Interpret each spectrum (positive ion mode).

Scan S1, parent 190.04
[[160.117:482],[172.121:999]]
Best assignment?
Likely inorganic or metal-containing ion. A better scan would help confirm this. Confidence 0.78. RT = 15.2 min

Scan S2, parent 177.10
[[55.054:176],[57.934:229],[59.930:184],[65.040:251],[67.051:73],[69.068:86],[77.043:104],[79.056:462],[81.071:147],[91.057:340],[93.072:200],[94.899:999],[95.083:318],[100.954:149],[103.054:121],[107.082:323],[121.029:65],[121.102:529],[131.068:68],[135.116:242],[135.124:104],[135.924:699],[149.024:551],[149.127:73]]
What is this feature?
Small ions: 107.082 C3H11N2O2+, 55.054 C4H7+. RT = 15.3 min

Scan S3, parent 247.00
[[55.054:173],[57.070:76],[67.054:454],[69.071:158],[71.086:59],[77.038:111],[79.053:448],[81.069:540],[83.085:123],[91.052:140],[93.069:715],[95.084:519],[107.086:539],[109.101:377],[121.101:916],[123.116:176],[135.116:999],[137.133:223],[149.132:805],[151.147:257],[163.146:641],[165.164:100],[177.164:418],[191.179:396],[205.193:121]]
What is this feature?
Likely inorganic or metal-containing ion. A better scan would help confirm this. Confidence 0.78. RT = 15.3 min

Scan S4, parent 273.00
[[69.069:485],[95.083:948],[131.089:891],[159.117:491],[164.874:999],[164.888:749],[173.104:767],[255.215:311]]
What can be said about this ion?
Likely inorganic or metal-containing ion. A better scan would help confirm this. Confidence 0.78. RT = 15.3 min

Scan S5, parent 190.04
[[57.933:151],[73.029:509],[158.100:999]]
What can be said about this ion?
Likely inorganic or metal-containing ion. A better scan would help confirm this. Confidence 0.78. RT = 15.3 min

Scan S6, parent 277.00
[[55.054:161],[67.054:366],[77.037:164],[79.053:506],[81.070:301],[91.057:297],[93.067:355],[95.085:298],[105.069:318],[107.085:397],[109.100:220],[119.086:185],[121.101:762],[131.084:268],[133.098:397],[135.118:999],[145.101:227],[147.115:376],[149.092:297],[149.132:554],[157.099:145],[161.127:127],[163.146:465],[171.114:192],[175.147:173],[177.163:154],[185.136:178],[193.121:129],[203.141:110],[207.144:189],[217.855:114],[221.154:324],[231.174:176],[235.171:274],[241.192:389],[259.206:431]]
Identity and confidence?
Small ions: 67.054 C5H7+, 55.054 C4H7+. RT = 15.4 min

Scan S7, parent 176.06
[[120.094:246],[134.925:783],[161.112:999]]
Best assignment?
Likely inorganic or metal-containing ion. A better scan would help confirm this. Confidence 0.78. RT = 15.4 min

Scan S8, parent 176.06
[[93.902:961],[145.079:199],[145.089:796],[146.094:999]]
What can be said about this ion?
Likely inorganic or metal-containing ion. A better scan would help confirm this. Confidence 0.78. RT = 15.5 min

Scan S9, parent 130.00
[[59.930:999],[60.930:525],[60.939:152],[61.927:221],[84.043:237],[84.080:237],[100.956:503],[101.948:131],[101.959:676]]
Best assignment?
Likely inorganic or metal-containing ion. Confidence 0.80. RT = 15.5 min

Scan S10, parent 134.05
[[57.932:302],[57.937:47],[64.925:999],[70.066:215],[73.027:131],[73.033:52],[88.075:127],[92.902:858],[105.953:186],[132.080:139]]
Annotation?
Likely inorganic or metal-containing ion. A better scan would help confirm this. Confidence 0.78. RT = 15.6 min

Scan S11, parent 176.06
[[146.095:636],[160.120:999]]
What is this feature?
Likely inorganic or metal-containing ion. A better scan would help confirm this. Confidence 0.78. RT = 15.6 min

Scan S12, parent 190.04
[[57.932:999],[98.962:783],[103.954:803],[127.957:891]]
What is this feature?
Likely inorganic or metal-containing ion. A better scan would help confirm this. Confidence 0.78. RT = 15.6 min

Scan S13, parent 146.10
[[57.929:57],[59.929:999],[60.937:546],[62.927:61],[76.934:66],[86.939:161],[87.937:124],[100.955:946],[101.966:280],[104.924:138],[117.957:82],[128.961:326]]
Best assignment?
Likely inorganic or metal-containing ion. Confidence 0.80. RT = 15.6 min

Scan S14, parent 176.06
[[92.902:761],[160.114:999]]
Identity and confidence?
Likely inorganic or metal-containing ion. A better scan would help confirm this. Confidence 0.78. RT = 15.6 min

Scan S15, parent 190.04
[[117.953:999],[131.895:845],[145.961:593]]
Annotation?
Likely inorganic or metal-containing ion. A better scan would help confirm this. Confidence 0.78. RT = 15.6 min

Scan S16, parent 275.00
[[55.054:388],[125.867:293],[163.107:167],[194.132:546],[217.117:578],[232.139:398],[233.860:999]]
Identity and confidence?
Small ions: 55.054 C4H7+. RT = 15.7 min

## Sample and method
Species: Mus musculus
MS platform: ABI Sciex 5600 TripleTOF
Preparation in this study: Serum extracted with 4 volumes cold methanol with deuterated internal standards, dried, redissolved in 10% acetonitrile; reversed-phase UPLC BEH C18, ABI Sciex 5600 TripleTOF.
Genotype: Ahr heterozygous (Ahr+/-)
Material: serum
Treatment: none (chow diet)
Run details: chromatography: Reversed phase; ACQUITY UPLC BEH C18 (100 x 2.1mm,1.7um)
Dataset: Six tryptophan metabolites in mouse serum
